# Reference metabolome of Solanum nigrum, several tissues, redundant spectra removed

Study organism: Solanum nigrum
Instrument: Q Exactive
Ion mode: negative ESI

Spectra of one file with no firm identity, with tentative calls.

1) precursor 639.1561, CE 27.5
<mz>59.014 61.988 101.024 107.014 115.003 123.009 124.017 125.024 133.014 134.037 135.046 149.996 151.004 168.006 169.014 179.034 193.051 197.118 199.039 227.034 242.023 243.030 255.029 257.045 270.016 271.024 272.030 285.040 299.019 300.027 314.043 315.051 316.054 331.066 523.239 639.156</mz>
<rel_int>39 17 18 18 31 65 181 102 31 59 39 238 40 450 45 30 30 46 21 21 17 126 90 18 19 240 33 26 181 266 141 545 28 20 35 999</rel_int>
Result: Losses from the precursor: C12H20O10 to 315.051. Main product ions: 243.030 C13H7O5-, 125.024 C6H5O3-. Composition C28H31O17-; not identified further.

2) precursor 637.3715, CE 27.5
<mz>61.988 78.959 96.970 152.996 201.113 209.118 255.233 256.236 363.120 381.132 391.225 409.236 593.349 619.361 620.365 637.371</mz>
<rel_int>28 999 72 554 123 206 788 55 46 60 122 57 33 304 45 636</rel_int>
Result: A weak lead: PA 28:1;O3, C31H59O11P, [M-H]-. Confidence 0.76.

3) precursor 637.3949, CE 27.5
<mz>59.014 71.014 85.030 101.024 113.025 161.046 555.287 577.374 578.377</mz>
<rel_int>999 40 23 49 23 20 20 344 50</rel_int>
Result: Losses from the precursor: C2H4O2 to 577.374. Tentative composition C35H57O10-. Confidence 0.72.

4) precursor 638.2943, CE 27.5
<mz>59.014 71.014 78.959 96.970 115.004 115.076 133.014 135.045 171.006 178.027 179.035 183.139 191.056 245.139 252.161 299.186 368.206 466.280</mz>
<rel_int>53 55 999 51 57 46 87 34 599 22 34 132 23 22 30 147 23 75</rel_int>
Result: Fragments with one fitting formula: 115.004 C4H3O4-, 71.014 C3H3O2-, 59.014 C2H3O2-.

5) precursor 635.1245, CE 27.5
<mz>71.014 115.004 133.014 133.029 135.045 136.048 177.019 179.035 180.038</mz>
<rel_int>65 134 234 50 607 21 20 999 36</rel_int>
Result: Fragments with one fitting formula: 115.004 C4H3O4-, 71.014 C3H3O2-.

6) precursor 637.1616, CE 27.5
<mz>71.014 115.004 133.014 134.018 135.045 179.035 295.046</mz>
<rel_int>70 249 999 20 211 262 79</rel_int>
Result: Tentative composition C25H33O19-. Confidence 0.82.

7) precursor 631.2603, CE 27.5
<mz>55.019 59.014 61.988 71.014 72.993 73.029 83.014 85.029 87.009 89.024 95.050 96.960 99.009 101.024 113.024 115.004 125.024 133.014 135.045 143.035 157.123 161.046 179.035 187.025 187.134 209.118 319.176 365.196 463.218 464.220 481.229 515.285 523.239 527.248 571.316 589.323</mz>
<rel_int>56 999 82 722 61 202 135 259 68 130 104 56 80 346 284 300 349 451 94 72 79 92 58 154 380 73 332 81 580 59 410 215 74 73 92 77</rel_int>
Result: Peaks explained: 481.229 C21H37O12-, 187.134 C10H19O3-, 133.014 C4H5O5-, 125.024 C6H5O3-, 71.014 C3H3O2-, 59.014 C2H3O2-. Tentative composition C29H43O15-. Confidence 0.61.

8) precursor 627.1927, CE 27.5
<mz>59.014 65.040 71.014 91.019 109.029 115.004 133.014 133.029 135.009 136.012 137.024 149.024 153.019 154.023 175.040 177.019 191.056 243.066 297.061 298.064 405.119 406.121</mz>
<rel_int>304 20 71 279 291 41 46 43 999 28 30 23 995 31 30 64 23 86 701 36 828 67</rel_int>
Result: Tentatively O=C(OCc1ccccc1)c1c(OC2OC(CO)C(O)C(O)C2O)cccc1OC1OC(CO)C(O)C(O)C1O or a related isomer (C26H32O14, [M+CH3COO]-). Confidence 0.52.
Possible structures for C26H32O14 [M+CH3COO]- (probability): O=C(OCc1ccccc1)c1c(OC2OC(CO)C(O)C(O)C2O)cccc1OC1OC(CO)C(O)C(O)C1O, p=38%; none of these, p=62%

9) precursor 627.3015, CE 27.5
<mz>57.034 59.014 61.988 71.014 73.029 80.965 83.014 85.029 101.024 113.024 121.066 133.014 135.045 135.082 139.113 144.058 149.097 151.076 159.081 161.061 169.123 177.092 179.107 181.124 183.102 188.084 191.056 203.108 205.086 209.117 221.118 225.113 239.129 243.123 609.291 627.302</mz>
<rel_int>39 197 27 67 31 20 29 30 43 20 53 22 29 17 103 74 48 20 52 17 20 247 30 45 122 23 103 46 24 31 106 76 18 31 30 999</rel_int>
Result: Tentative composition C31H47O13-. Confidence 0.77.

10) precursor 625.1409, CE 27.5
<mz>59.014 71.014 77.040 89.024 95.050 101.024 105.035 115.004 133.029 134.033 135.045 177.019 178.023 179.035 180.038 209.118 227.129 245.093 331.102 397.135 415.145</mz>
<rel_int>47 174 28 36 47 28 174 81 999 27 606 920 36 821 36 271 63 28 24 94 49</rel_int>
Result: Fragments: 179.035 C9H7O4-, 177.019 C9H5O4-, 133.029 C8H5O2-. Tentative composition C27H29O17-. Confidence 0.88.

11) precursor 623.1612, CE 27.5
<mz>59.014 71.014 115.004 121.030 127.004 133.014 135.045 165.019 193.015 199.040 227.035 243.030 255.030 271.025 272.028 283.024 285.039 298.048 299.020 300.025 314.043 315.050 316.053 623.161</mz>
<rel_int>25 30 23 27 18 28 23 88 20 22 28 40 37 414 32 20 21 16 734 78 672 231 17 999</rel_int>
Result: Composition C28H31O16-; not identified further.

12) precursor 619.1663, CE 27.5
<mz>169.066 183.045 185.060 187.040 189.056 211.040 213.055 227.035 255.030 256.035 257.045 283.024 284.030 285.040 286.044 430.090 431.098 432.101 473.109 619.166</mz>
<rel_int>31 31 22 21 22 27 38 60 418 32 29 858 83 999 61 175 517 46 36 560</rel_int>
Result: Composition C29H31O15-; not identified further.

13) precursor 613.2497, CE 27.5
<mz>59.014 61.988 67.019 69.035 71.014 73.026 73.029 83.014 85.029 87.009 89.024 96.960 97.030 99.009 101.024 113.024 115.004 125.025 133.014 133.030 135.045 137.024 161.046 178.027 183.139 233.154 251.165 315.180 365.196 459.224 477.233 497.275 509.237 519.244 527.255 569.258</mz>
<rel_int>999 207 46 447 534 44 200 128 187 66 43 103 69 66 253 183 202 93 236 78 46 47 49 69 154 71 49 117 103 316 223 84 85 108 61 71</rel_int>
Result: Tentative composition C29H41O14-. Confidence 0.90.

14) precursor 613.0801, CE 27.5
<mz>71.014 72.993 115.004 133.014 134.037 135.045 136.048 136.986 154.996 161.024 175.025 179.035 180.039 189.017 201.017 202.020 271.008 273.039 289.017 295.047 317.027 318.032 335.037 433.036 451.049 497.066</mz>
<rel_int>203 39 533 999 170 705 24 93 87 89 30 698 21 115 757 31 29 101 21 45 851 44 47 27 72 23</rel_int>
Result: Fragments with one fitting formula: 115.004 C4H3O4-, 71.014 C3H3O2-.

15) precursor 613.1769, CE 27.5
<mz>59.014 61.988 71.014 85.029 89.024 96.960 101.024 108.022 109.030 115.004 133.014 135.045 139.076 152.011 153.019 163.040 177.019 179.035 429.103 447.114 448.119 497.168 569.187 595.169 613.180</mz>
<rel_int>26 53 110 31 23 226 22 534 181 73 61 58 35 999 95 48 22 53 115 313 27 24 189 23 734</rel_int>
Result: Peaks explained: 153.019 C7H5O4-, 135.045 C8H7O2-, 133.014 C4H5O5-, 115.004 C4H3O4-, 109.030 C6H5O2-, 71.014 C3H3O2-. Ion C27H33O16-, likely [M-H]- of C27H34O16; structure open. Confidence 0.84.
